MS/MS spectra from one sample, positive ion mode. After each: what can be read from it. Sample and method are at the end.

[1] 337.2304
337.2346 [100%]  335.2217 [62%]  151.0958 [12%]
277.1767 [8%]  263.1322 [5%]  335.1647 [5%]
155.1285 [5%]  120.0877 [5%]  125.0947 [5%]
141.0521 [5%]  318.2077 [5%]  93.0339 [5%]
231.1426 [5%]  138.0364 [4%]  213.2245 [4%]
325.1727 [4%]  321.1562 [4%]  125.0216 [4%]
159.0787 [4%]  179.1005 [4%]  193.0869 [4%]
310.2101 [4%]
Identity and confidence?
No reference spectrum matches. No formula scored well. Fragments with one fitting formula: 155.1285 C7H15N4+, 93.0339 C6H5O+. Eluted at 305 s.

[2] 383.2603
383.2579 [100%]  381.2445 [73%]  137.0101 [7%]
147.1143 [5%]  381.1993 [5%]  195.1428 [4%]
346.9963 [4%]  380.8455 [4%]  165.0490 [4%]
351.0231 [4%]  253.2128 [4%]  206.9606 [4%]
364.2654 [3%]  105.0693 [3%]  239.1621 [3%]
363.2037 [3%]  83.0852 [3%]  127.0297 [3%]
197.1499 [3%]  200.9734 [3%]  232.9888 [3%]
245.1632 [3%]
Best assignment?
Ion formula probably C25H35O3+. This scan alone may not settle the call. Eluted at 306 s.

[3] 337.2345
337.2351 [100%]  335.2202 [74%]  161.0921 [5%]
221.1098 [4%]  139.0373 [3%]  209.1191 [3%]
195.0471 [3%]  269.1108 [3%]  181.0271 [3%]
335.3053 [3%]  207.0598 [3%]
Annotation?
Ion formula probably C18H34NaO4+. Eluted at 307 s.

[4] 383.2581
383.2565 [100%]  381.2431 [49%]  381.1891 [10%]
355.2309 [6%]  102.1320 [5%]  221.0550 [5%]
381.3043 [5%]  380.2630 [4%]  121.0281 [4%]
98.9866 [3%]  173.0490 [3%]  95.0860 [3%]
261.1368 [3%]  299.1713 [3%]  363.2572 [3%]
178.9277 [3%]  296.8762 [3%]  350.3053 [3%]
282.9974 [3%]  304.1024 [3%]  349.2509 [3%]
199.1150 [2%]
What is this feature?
Ion formula probably C25H35O3+. This scan alone may not settle the call. Eluted at 307 s.

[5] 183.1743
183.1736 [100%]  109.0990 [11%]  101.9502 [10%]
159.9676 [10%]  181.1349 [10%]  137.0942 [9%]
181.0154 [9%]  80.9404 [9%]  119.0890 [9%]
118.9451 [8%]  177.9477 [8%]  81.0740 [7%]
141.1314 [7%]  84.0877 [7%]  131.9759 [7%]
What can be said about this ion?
Composition C12H23O+; not identified further. This scan alone may not settle the call. Eluted at 307 s.

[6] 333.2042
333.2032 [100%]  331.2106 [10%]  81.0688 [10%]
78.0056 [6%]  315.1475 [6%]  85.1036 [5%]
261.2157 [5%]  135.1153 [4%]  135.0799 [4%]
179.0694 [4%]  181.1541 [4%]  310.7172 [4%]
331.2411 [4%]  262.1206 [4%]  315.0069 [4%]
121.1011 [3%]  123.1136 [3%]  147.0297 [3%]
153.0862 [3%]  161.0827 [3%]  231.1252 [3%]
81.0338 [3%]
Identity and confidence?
Ion formula probably C20H29O4+. This scan alone may not settle the call. Eluted at 308 s.

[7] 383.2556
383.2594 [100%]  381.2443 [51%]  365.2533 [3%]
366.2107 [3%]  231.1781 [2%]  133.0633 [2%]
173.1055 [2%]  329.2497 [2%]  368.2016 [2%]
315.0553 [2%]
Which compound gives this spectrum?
Ion formula probably C25H35O3+. This scan alone may not settle the call. Eluted at 309 s.

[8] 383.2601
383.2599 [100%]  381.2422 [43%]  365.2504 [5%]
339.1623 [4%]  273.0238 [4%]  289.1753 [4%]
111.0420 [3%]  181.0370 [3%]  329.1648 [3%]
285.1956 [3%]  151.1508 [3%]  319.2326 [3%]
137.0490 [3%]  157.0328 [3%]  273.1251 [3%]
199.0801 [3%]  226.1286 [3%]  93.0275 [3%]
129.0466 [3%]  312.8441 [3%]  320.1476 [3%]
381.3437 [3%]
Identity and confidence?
Ion formula probably C25H35O3+. This scan alone may not settle the call. Eluted at 309 s.

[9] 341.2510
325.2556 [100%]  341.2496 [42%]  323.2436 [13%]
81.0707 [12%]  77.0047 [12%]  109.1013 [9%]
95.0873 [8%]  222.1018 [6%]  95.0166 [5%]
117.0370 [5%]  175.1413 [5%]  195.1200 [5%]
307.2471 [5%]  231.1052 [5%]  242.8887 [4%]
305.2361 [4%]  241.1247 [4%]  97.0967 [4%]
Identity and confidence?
Ion formula probably C20H37O2S+. This scan alone may not settle the call. Eluted at 310 s.

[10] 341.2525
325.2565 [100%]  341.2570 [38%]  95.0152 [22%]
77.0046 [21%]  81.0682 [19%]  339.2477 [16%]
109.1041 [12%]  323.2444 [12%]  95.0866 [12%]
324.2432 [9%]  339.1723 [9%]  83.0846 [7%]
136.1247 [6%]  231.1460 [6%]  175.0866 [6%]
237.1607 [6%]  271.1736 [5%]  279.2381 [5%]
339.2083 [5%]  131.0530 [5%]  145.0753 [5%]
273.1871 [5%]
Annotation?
Ion formula probably C20H37O2S+. This scan alone may not settle the call. Eluted at 312 s.

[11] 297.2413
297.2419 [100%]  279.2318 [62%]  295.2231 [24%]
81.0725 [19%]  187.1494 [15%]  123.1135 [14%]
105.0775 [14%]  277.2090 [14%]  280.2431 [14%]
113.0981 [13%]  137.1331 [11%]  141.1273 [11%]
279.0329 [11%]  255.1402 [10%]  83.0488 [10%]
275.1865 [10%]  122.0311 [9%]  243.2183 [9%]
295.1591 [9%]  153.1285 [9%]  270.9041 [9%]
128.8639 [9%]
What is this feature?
Ion formula probably C18H33O3+. Eluted at 314 s.

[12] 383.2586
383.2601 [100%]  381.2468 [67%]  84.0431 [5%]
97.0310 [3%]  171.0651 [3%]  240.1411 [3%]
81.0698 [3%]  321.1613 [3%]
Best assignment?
Ion formula probably C25H35O3+. This scan alone may not settle the call. Eluted at 314 s.

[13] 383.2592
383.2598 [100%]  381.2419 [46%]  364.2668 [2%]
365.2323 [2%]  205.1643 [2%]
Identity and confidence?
Ion formula probably C25H35O3+. This scan alone may not settle the call. Eluted at 315 s.

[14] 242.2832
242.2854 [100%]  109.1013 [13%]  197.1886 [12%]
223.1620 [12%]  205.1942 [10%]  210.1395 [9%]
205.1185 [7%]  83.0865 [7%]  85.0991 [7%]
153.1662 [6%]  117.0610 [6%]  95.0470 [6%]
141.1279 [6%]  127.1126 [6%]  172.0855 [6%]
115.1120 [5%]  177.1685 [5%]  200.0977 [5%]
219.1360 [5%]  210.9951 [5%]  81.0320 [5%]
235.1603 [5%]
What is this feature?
Composition C16H36N+; not identified further. This scan alone may not settle the call. Eluted at 316 s.

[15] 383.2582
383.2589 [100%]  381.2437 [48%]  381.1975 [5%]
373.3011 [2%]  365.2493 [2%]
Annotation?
Ion formula probably C25H35O3+. Eluted at 316 s.

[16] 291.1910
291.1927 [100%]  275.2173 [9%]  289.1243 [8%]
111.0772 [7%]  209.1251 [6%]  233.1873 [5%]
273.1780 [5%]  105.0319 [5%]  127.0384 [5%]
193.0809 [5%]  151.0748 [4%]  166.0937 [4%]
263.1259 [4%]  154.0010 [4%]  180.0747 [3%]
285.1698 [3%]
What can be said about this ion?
Ion formula probably C16H28NaO3+. This ion alone may not settle the call. Eluted at 316 s.

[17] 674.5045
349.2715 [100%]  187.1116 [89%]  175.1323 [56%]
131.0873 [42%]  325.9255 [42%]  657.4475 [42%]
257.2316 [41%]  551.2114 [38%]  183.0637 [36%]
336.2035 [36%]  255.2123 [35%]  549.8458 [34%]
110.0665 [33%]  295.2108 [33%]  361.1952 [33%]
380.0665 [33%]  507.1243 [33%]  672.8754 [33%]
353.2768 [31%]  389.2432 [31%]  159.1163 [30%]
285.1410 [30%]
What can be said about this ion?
Composition C33H72NO12+; not identified further. This scan alone may not settle the call. Eluted at 317 s.

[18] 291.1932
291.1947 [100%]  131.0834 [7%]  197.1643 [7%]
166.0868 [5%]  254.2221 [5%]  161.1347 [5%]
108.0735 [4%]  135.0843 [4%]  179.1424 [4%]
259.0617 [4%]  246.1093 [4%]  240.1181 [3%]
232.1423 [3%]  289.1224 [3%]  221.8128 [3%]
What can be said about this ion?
Ion formula probably C18H27O3+. This scan alone may not settle the call. Eluted at 317 s.

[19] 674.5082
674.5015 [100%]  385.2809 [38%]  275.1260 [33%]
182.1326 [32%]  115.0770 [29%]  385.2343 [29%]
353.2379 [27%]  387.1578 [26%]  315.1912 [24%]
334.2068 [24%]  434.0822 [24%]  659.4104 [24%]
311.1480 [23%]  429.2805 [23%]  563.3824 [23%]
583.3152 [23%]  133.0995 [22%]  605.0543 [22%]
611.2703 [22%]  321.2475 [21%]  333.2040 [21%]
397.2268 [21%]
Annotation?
Ion formula probably C33H72NO12+. This scan alone may not settle the call. Eluted at 317 s.

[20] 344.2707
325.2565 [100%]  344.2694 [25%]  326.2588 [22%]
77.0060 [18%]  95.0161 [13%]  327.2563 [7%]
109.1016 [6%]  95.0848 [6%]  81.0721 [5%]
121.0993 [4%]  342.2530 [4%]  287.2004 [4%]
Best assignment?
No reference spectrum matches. No formula scored well. Fragments with one fitting formula: 109.1016 C8H13+, 95.0848 C7H11+. Eluted at 319 s.

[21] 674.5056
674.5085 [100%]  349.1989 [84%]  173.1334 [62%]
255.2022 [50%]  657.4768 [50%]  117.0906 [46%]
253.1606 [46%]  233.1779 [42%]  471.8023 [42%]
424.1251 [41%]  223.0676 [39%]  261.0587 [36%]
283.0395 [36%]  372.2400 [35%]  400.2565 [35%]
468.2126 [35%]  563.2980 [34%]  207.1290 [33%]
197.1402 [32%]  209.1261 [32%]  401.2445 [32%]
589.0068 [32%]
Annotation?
Composition C33H72NO12+; not identified further. This scan alone may not settle the call. Eluted at 319 s.

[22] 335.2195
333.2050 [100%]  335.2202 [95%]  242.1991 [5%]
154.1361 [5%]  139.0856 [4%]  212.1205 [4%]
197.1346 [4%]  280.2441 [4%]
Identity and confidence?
Ion formula probably C20H31O4+. This scan alone may not settle the call. Eluted at 321 s.

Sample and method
Acquired on: maXis
Study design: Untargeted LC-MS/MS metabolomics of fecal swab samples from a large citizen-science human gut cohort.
Run details: run type: blank
Project: AmericanGut3K dataset
Accession: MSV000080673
